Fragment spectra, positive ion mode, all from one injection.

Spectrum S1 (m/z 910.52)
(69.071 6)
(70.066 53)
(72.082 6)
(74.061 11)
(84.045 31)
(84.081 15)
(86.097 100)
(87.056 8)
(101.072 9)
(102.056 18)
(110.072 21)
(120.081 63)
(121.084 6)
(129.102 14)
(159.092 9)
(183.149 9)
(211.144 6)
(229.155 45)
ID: By mass alone: 159.092 C10H11N2+, 102.056 C4H8NO2+, 101.072 C4H9N2O+, 87.056 C3H7N2O+, 86.097 C5H12N+, 84.081 C5H10N+, 84.045 C4H6NO+, 74.061 C3H8NO+, 72.082 C4H10N+, 70.066 C4H8N+, 69.071 C5H9+. tR 9.0 min.

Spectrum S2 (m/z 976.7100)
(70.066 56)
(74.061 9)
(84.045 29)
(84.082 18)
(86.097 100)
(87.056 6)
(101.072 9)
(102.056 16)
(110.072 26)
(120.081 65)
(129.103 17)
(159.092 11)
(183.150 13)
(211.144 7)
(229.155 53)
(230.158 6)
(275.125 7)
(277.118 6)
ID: By mass alone: 159.092 C10H11N2+, 102.056 C4H8NO2+, 101.072 C4H9N2O+, 87.056 C3H7N2O+, 86.097 C5H12N+, 84.082 C5H10N+, 84.045 C4H6NO+, 74.061 C3H8NO+, 70.066 C4H8N+. tR 9.1 min.

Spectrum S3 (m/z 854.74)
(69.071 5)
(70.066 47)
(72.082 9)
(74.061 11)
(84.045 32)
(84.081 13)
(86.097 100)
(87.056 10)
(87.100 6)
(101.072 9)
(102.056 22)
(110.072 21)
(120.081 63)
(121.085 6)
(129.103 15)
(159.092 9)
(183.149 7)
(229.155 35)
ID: By mass alone: 159.092 C10H11N2+, 102.056 C4H8NO2+, 101.072 C4H9N2O+, 87.056 C3H7N2O+, 86.097 C5H12N+, 84.081 C5H10N+, 84.045 C4H6NO+, 74.061 C3H8NO+, 72.082 C4H10N+, 70.066 C4H8N+. tR 9.1 min.

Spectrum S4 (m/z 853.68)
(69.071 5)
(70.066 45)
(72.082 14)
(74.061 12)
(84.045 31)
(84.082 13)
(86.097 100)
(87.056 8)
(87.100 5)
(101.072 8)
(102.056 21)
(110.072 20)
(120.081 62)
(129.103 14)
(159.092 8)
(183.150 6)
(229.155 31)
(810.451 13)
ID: By mass alone: 159.092 C10H11N2+, 102.056 C4H8NO2+, 101.072 C4H9N2O+, 87.056 C3H7N2O+, 86.097 C5H12N+, 84.082 C5H10N+, 84.045 C4H6NO+, 74.061 C3H8NO+, 72.082 C4H10N+, 70.066 C4H8N+, 69.071 C5H9+. tR 9.2 min.

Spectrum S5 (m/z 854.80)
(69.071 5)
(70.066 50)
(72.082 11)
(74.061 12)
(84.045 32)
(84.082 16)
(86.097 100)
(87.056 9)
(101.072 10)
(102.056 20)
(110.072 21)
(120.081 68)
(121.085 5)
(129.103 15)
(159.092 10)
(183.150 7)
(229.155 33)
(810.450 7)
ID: By mass alone: 159.092 C10H11N2+, 102.056 C4H8NO2+, 101.072 C4H9N2O+, 87.056 C3H7N2O+, 86.097 C5H12N+, 84.082 C5H10N+, 84.045 C4H6NO+, 74.061 C3H8NO+, 72.082 C4H10N+, 70.066 C4H8N+, 69.071 C5H9+. tR 9.2 min.

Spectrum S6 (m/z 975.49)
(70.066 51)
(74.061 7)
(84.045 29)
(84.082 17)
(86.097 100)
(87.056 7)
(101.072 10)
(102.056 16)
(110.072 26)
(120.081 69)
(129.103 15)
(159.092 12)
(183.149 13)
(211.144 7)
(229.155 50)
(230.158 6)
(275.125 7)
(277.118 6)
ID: By mass alone: 159.092 C10H11N2+, 102.056 C4H8NO2+, 101.072 C4H9N2O+, 87.056 C3H7N2O+, 86.097 C5H12N+, 84.082 C5H10N+, 84.045 C4H6NO+, 74.061 C3H8NO+, 70.066 C4H8N+. tR 9.1 min.

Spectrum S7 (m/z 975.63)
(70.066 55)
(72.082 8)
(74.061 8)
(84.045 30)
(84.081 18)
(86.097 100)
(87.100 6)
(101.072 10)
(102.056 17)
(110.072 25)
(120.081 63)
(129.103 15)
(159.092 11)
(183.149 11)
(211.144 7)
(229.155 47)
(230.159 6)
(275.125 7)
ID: By mass alone: 159.092 C10H11N2+, 110.072 C5H8N3+, 102.056 C4H8NO2+, 101.072 C4H9N2O+, 86.097 C5H12N+, 84.081 C5H10N+, 84.045 C4H6NO+, 74.061 C3H8NO+, 72.082 C4H10N+, 70.066 C4H8N+. tR 9.2 min.

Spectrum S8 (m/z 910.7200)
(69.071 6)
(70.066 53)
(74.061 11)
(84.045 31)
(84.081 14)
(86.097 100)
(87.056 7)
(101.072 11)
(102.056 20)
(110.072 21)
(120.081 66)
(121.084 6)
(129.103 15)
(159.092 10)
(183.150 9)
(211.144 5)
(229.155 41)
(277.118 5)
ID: By mass alone: 159.092 C10H11N2+, 110.072 C5H8N3+, 102.056 C4H8NO2+, 101.072 C4H9N2O+, 87.056 C3H7N2O+, 86.097 C5H12N+, 84.081 C5H10N+, 84.045 C4H6NO+, 74.061 C3H8NO+, 70.066 C4H8N+, 69.071 C5H9+. tR 9.1 min.

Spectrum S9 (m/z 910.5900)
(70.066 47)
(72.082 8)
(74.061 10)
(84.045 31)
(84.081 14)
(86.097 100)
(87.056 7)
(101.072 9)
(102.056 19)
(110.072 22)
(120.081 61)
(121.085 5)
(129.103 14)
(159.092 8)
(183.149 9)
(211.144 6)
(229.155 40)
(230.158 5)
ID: By mass alone: 159.092 C10H11N2+, 102.056 C4H8NO2+, 101.072 C4H9N2O+, 87.056 C3H7N2O+, 86.097 C5H12N+, 84.081 C5H10N+, 84.045 C4H6NO+, 74.061 C3H8NO+, 72.082 C4H10N+, 70.066 C4H8N+. tR 9.1 min.

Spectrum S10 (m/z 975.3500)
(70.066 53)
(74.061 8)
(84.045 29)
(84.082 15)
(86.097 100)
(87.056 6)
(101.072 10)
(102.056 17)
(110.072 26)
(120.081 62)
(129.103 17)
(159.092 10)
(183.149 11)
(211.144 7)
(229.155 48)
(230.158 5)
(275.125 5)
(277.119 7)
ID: By mass alone: 159.092 C10H11N2+, 102.056 C4H8NO2+, 101.072 C4H9N2O+, 87.056 C3H7N2O+, 86.097 C5H12N+, 84.082 C5H10N+, 84.045 C4H6NO+, 74.061 C3H8NO+, 70.066 C4H8N+. tR 9.1 min.

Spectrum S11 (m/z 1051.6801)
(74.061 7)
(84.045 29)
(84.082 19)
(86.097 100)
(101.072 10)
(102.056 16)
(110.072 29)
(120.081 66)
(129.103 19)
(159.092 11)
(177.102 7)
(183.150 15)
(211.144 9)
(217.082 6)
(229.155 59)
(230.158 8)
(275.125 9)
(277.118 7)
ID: By mass alone: 159.092 C10H11N2+, 102.056 C4H8NO2+, 101.072 C4H9N2O+, 86.097 C5H12N+, 84.082 C5H10N+, 84.045 C4H6NO+, 74.061 C3H8NO+. tR 9.2 min.

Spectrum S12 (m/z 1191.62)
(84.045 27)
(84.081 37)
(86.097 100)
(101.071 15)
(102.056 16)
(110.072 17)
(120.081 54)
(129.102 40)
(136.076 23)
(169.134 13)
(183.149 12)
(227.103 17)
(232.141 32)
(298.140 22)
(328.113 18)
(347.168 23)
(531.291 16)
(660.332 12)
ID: By mass alone: 169.134 C9H17N2O+, 136.076 C8H10NO+, 110.072 C5H8N3+, 102.056 C4H8NO2+, 101.071 C4H9N2O+, 86.097 C5H12N+, 84.081 C5H10N+, 84.045 C4H6NO+. tR 8.9 min.

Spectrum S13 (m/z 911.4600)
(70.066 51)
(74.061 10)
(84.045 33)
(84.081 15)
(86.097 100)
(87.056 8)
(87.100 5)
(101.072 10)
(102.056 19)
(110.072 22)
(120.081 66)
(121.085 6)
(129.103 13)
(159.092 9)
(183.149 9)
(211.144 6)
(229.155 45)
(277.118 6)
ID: By mass alone: 159.092 C10H11N2+, 102.056 C4H8NO2+, 101.072 C4H9N2O+, 87.056 C3H7N2O+, 86.097 C5H12N+, 84.081 C5H10N+, 84.045 C4H6NO+, 74.061 C3H8NO+, 70.066 C4H8N+. tR 9.1 min.

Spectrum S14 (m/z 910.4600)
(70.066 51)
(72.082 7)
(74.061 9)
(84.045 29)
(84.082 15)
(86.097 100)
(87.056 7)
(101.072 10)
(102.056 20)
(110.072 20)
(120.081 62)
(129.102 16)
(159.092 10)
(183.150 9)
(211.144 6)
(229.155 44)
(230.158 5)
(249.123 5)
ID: By mass alone: 159.092 C10H11N2+, 102.056 C4H8NO2+, 101.072 C4H9N2O+, 87.056 C3H7N2O+, 86.097 C5H12N+, 84.082 C5H10N+, 84.045 C4H6NO+, 74.061 C3H8NO+, 72.082 C4H10N+, 70.066 C4H8N+. tR 9.1 min.

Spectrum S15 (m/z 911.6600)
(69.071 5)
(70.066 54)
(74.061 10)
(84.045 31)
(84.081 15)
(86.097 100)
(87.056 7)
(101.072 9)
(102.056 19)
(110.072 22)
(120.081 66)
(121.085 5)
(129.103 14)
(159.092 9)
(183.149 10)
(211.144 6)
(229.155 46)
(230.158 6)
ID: By mass alone: 159.092 C10H11N2+, 102.056 C4H8NO2+, 101.072 C4H9N2O+, 87.056 C3H7N2O+, 86.097 C5H12N+, 84.081 C5H10N+, 84.045 C4H6NO+, 74.061 C3H8NO+, 70.066 C4H8N+, 69.071 C5H9+. tR 9.1 min.

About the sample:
Source: Nostoc punctiforme
Instrument: Q Exactive
Preparation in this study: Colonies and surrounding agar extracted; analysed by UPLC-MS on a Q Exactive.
Run details: genotype: pks2 knockout; strain: ATCC 29133 (PCC 73102)
Study: Nostoc punctiforme ATCC 29133
Repository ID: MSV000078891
